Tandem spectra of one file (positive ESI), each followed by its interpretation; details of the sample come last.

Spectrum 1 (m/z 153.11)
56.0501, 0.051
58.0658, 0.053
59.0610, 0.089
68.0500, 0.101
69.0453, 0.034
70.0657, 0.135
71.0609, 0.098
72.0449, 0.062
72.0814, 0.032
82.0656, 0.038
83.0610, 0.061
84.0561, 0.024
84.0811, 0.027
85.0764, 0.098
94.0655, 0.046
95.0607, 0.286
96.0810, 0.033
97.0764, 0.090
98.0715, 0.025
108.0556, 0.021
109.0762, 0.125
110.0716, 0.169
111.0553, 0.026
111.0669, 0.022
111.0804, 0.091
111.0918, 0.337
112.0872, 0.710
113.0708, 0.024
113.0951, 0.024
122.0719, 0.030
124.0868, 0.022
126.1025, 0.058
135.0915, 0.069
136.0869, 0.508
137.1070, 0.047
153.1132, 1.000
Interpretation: Small ions: 85.0764 C4H9N2+, 71.0609 C3H7N2+, 70.0657 C4H8N+, 59.0610 C2H7N2+, 58.0658 C3H8N+, 56.0501 C3H6N+. Commonly read as 70.0657 (proline immonium), though other structures fit. Elutes at 9.2 min.

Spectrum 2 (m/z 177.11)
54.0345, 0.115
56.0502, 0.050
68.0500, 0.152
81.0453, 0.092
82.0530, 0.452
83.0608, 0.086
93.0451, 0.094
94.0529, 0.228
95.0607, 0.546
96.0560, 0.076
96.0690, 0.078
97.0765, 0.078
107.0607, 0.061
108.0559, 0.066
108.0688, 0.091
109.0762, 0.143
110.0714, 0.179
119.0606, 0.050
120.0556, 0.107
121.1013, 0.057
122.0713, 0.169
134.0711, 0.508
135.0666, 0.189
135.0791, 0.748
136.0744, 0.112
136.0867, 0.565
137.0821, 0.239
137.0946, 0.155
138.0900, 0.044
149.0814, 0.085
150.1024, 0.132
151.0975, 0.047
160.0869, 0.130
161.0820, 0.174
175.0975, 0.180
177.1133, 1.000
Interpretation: Small ions: 110.0714 C5H8N3+, 109.0762 C6H9N2+, 97.0765 C5H9N2+, 95.0607 C5H7N2+, 83.0608 C4H7N2+, 81.0453 C4H5N2+, 68.0500 C4H6N+, 56.0502 C3H6N+, 54.0345 C3H4N+. Commonly read as 110.0714 (histidine immonium), though other structures fit. Elutes at 9.3 min.

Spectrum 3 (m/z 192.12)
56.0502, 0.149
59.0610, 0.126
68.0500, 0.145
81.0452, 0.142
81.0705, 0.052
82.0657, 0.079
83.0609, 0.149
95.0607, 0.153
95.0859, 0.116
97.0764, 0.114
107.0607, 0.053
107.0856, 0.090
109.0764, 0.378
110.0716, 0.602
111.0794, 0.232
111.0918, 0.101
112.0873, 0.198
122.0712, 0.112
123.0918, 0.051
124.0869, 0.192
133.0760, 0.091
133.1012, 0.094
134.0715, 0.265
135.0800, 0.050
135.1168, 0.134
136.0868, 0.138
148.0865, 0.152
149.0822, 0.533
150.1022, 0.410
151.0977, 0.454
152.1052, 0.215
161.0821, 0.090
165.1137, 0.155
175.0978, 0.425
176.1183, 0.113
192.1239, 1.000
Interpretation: Small ions: 124.0869 C6H10N3+. Elutes at 9.3 min.

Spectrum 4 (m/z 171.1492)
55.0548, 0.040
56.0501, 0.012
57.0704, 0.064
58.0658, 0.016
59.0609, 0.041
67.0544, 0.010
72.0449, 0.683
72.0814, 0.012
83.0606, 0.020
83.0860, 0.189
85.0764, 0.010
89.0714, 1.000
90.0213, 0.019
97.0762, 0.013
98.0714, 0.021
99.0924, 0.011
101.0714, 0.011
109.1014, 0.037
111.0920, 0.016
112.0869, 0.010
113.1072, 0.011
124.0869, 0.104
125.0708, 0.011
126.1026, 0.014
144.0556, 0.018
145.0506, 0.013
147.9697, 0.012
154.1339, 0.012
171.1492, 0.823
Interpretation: Small ions: 89.0714 C3H9N2O+, 83.0860 C6H11+, 72.0449 C3H6NO+, 57.0704 C4H9+. Elutes at 9.3 min.

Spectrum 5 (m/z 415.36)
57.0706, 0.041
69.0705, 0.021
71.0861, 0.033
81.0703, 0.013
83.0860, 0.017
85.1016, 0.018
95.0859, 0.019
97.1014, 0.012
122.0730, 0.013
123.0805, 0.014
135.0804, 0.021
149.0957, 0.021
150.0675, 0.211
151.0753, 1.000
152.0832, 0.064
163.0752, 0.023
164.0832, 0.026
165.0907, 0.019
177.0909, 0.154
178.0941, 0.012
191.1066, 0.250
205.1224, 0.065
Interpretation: No confident match or formula. Elutes at 9.3 min.

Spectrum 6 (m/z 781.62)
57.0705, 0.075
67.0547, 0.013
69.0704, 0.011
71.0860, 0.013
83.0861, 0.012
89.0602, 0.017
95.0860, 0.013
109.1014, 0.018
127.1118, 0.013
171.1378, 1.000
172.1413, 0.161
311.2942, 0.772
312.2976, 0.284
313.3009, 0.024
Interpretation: Tentatively CCCCCCCCCCCCCCCCCC(=O)OCCOCCOCCOCCOCCOCCOCCOCCOC(=O)CCCCCCC or a related isomer (C42H82O11, [M+NH4]+). The selected precursor is its M+1 isotope peak. (p = 0.51). Elutes at 9.3 min.

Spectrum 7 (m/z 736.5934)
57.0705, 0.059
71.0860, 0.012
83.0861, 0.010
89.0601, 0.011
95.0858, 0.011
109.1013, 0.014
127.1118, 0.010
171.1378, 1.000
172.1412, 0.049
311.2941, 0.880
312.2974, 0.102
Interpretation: Small ions: 57.0705 C4H9+. Elutes at 9.4 min.

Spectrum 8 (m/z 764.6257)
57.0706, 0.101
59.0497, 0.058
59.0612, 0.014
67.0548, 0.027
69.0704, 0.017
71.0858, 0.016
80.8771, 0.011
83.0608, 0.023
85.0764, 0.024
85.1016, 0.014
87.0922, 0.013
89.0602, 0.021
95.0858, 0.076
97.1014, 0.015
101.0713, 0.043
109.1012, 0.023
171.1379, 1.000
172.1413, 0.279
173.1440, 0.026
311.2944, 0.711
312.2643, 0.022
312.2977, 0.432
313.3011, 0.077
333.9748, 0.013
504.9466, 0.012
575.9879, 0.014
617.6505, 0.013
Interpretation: Small ions: 95.0858 C7H11+, 59.0497 C3H7O+, 57.0706 C4H9+. Elutes at 9.4 min.

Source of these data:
Species: Euphorbiaceae
Instrument: Q-Exactive Plus
Study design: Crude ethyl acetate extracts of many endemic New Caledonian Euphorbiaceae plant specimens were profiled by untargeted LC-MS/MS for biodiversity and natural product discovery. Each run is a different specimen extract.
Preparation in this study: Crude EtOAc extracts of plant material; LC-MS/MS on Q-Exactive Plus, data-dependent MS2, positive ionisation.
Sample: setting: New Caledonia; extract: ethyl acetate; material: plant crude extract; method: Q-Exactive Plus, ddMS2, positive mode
Data set: New Caledonian Euphorbiaceae part2
